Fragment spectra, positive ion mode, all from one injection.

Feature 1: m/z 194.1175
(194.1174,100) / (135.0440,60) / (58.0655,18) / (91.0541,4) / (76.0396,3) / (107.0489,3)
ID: Precursor loses C3H9N to 135.0440. [M]+ of C11H16NO2; a weak lead is (4-carboxyphenyl)methyl-trimethylazanium, C[N+](C)(C)Cc1ccc(C(=O)O)cc1 or something close to it. Observed at 2.1 min.
Structure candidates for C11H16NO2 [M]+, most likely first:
  (4-carboxyphenyl)methyl-trimethylazanium, C[N+](C)(C)Cc1ccc(C(=O)O)cc1 0.48
  (3-carboxyphenyl)methyl-trimethylazanium, C[N+](C)(C)Cc1cccc(C(=O)O)c1 0.06
  not listed 0.46

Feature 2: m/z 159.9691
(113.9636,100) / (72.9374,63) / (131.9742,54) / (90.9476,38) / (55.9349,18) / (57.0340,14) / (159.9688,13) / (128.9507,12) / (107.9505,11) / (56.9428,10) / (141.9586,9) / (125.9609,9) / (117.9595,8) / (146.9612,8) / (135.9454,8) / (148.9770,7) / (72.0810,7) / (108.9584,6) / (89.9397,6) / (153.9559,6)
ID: Reads as inorganic or metal-containing ion. Observed at 2.1 min.

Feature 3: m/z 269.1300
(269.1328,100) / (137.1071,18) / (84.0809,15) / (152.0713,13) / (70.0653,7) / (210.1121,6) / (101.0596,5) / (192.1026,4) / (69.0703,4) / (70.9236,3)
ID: By mass alone: 137.1071 C8H13N2+, 84.0809 C5H10N+, 70.0653 C4H8N+, 69.0703 C5H9+. Often a marker: 84.0809 (lysine or pipecolate immonium), 70.0653 (proline immonium); isomers are possible. Candidate ion formulas, none certain: C13H21N2O2S+ (83% of fragment height). Observed at 2.2 min.

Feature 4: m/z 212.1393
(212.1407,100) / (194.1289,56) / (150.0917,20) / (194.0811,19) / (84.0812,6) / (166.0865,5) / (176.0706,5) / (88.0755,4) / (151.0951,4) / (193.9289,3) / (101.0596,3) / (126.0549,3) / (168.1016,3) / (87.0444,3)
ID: Precursor loses H2O to 194.1289. Ion formula probably C10H18N3O2+. Observed at 2.1 min.

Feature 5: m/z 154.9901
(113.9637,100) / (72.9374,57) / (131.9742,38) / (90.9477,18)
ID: Reads as inorganic or metal-containing ion. Observed at 2.2 min.

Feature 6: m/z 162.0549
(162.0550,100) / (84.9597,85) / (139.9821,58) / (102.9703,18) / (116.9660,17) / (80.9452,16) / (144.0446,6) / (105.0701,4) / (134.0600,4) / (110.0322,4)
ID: Reads as magnesium adduct ion (MgC3H12N3OS+). Observed at 2.1 min.

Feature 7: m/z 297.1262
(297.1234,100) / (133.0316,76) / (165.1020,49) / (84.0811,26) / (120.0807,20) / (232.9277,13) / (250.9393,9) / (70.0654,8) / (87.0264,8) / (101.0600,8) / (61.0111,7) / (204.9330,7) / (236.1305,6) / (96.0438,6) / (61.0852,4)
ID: By mass alone: 120.0807 C8H10N+, 101.0600 C5H9O2+, 84.0811 C5H10N+, 70.0654 C4H8N+. Often a marker: 120.0807 (phenylalanine immonium), 84.0811 (lysine or pipecolate immonium); isomers are possible. Candidate ion formulas, none certain: C14H21N2O3S+ (74% of fragment height). The first would be C14H20N2O3S as [M+H]+. Observed at 2.2 min.

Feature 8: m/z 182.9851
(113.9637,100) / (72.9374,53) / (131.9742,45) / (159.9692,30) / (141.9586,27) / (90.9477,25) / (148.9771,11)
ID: Reads as inorganic or metal-containing ion. Observed at 2.1 min.

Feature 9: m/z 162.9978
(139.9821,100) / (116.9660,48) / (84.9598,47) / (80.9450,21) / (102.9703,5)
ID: Reads as inorganic or metal-containing ion. Observed at 2.2 min.

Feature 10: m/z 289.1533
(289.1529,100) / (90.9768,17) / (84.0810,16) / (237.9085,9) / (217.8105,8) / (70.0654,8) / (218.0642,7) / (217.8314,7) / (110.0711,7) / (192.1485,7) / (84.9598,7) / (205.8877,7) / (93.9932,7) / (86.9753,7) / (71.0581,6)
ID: Ion formula probably C16H21N2O3+. This spectrum alone may not be enough to confirm it. Observed at 2.1 min.

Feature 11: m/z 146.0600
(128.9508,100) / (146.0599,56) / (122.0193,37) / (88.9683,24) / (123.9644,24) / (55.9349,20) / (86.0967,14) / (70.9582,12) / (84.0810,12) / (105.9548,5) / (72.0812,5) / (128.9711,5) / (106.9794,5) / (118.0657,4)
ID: Composition C9H8NO+; not identified further. A better scan would help confirm this. Some main peaks are unassigned, so the spectrum may be mixed. Observed at 2.0 min.

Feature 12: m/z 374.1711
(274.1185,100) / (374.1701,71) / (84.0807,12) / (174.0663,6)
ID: By mass alone: 84.0807 C5H10N+. Candidate ion formulas, none certain: C19H24N3O5+ (84% of fragment height). The first would be C19H23N3O5 as [M+H]+. Observed at 2.2 min.

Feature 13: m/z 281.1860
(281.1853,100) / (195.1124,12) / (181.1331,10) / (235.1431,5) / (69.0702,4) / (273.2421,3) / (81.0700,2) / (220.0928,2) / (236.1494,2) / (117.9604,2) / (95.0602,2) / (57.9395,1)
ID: Ion C15H25N2O3+, likely [M+H]+ of C15H24N2O3; structure open. A better scan would help confirm this. Observed at 2.1 min.

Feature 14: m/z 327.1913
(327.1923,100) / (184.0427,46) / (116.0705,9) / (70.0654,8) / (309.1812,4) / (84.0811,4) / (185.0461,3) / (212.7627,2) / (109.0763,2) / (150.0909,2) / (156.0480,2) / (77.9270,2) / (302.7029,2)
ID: By mass alone: 116.0705 C5H10NO2+, 84.0811 C5H10N+, 70.0654 C4H8N+. Often a marker: 70.0654 (proline immonium); isomers are possible. Observed at 2.1 min.

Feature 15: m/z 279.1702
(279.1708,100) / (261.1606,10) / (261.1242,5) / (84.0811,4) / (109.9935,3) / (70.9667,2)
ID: Precursor loses H2O to 261.1606. Ion formula probably C15H23N2O3+. Observed at 2.1 min.
Structure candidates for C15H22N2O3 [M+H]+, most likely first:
  O=C1N2C(=CCCC2O)C2CN3CCCCC3C1(O)C2 0.18
  O=C1CCCC2C3CC(CN12)C1CCCC(O)N1C3=O 0.05
  not listed 0.77

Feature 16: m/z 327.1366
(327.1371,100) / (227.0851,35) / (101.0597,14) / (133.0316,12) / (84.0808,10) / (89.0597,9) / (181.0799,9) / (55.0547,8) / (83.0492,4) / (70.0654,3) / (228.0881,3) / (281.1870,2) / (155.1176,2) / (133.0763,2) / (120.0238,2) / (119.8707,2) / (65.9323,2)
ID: Precursor loses C6H10O4 to 181.0799. By mass alone: 89.0597 C4H9O2+, 84.0808 C5H10N+, 83.0492 C5H7O+, 70.0654 C4H8N+, 55.0547 C4H7+. Often a marker: 89.0597 (polyethylene glycol unit), 84.0808 (lysine or pipecolate immonium); isomers are possible. Candidate ion formulas, none certain: C15H23N2O4S+ (89% of fragment height). Observed at 2.2 min.

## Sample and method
Source: Rattus norvegicus
Instrument: Q Exactive
Preparation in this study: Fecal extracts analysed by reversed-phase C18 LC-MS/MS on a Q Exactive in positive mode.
Treatment: prebiotic diet
Material: feces
Data set: ONR Primary - Rat - fecal
